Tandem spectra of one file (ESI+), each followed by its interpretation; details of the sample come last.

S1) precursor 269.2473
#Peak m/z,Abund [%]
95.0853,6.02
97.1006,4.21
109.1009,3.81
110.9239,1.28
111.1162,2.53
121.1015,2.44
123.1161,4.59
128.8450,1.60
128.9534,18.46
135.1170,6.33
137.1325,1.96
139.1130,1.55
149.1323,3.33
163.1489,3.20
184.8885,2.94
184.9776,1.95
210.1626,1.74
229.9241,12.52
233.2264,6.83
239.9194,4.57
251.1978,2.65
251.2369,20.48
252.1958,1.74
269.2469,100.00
Likely formula C17H32O2 ([M+H]+, ion C17H33O2+). Estimated probability 0.73. Elutes at 22.3 min.
Annotated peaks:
95.0853: C7H11+ (loss of C10H22O2)
97.1006: C7H13+ (loss of C10H20O2)
109.1009: C8H13+ (loss of C9H20O2)
111.1162: C8H15+ (loss of C9H18O2)
121.1015: C9H13+ (loss of C8H20O2)
123.1161: C9H15+ (loss of C8H18O2)
135.1170: C10H15+ (loss of C7H18O2)
137.1325: C10H17+ (loss of C7H16O2)
233.2264: C17H29+ (loss of 2 H2O)
251.2369: C17H31O+ (loss of H2O)
269.2469: precursor

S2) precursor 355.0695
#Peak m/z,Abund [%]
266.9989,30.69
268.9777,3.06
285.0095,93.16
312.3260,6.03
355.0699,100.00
Reads as siloxane background ion. Estimated probability 0.95. Elutes at 22.5 min.

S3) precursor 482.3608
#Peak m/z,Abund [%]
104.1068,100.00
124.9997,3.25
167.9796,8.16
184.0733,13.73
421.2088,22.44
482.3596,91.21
Probably LPC O-16:0, C24H52NO6P, as [M+H]+. Estimated probability 0.77. Elutes at 22.6 min.
Annotated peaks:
104.1068: C5H14NO+
184.0733: C5H15NO4P+
482.3596: precursor

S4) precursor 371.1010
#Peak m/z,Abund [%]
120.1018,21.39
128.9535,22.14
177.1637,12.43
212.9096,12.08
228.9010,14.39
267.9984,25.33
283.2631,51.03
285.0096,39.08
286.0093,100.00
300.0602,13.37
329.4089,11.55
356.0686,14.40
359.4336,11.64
Reads as siloxane background ion. A better scan would help confirm this. Estimated probability 0.93. Elutes at 22.6 min.

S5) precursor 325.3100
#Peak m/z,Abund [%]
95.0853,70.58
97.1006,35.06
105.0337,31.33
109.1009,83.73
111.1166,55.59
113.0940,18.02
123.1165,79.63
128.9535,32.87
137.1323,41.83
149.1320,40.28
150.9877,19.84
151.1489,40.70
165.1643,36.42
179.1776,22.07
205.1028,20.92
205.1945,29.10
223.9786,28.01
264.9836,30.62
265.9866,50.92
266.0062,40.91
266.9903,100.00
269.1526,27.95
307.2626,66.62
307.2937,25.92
Best ion formula, uncertain: C21H41O2+. A better scan would help confirm this. Elutes at 22.7 min.

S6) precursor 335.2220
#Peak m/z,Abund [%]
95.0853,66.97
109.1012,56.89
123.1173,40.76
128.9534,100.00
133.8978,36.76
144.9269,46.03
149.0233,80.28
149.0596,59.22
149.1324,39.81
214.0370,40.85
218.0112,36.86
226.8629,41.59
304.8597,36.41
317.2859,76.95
Best ion formula, uncertain: C20H31O4+. This spectrum alone may not be enough to confirm it. Elutes at 22.8 min.

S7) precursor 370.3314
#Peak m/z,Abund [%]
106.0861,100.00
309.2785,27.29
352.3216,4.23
Probably FA 18:1 amide of diethanolamine, C22H43NO3, as [M+H]+. Estimated probability 0.73. Elutes at 23.2 min.
Annotated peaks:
106.0861: C4H12NO2+
309.2785: C20H37O2+ (loss of C2H7NO)
352.3216: C22H42NO2+ (loss of H2O)

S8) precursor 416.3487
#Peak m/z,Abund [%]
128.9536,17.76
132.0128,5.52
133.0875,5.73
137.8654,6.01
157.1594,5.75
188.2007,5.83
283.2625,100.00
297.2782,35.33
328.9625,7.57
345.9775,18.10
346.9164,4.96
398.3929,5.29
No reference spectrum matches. Candidate ion formulas, none certain: C22H46N3O4+, score 0.10. Elutes at 23.9 min.

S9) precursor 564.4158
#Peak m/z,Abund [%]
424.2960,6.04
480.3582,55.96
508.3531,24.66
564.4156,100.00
Best ion formula, uncertain: C35H54N3O3+. Estimated probability 0.52. Elutes at 24.1 min.
Annotated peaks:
424.2960: C26H38N3O2+ (loss of C9H16O)
480.3582: C30H46N3O2+ (loss of C5H8O)
508.3531: C31H46N3O3+ (loss of C4H8)
564.4156: precursor

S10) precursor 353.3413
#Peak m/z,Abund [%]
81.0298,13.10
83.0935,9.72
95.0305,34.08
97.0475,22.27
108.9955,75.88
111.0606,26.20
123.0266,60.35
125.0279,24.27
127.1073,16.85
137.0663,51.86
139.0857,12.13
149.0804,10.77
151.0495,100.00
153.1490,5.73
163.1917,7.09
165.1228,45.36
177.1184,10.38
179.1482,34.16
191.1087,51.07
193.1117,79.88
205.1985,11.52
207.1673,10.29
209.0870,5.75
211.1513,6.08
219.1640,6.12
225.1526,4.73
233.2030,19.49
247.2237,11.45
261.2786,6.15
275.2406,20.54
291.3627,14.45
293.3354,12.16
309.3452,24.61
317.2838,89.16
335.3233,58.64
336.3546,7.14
The ion is C23H45O2+. A better scan would help confirm this. Some main peaks are unassigned, so the spectrum may be mixed. Elutes at 24.2 min.

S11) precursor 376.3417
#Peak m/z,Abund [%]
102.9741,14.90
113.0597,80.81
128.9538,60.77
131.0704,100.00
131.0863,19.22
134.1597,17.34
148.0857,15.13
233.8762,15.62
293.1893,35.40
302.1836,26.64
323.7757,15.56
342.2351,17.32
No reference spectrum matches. No confident formula. By mass alone: 131.0704 C6H11O3+, 113.0597 C6H9O2+. Elutes at 24.3 min.

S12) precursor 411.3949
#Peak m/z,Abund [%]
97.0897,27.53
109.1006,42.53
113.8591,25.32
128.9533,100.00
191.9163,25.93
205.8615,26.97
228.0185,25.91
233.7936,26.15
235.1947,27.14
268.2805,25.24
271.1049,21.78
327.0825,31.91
Best ion formula, uncertain: C25H51N2O2+. A better scan would help confirm this. Elutes at 24.3 min.

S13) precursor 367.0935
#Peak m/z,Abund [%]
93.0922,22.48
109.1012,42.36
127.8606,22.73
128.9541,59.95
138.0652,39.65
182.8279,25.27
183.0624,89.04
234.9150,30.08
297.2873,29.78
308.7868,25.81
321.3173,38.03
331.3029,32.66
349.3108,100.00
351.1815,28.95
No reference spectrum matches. No confident formula. By mass alone: 138.0652 C6H8N3O+, 109.1012 C8H13+. Elutes at 24.5 min.

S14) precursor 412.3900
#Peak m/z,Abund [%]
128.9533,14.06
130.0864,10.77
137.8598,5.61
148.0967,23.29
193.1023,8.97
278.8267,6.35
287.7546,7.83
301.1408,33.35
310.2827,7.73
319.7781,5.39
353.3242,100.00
Best ion formula, uncertain: C24H50N3O2+. A better scan would help confirm this. Some main peaks are unassigned, so the spectrum may be mixed. Elutes at 24.5 min.

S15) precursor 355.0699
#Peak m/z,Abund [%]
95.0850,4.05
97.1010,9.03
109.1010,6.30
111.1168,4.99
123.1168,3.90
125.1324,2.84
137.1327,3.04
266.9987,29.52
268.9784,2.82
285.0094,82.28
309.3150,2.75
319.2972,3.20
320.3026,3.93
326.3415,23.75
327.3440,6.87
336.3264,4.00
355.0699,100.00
Reads as siloxane background ion. Estimated probability 0.95. Elutes at 24.7 min.

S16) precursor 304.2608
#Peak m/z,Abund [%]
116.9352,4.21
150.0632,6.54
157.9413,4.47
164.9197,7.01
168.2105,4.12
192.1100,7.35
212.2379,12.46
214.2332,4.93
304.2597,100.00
The ion is C18H35NNaO+. This ion alone may not settle the call. Elutes at 24.8 min.

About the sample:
Source: Homo sapiens
Mass spectrometer: LTQ Orbitrap Velos
Material: primary lung fibroblasts
Method: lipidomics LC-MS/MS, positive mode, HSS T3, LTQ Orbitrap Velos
Treatment: mock infection (no virus)
Time: 24 h
Project: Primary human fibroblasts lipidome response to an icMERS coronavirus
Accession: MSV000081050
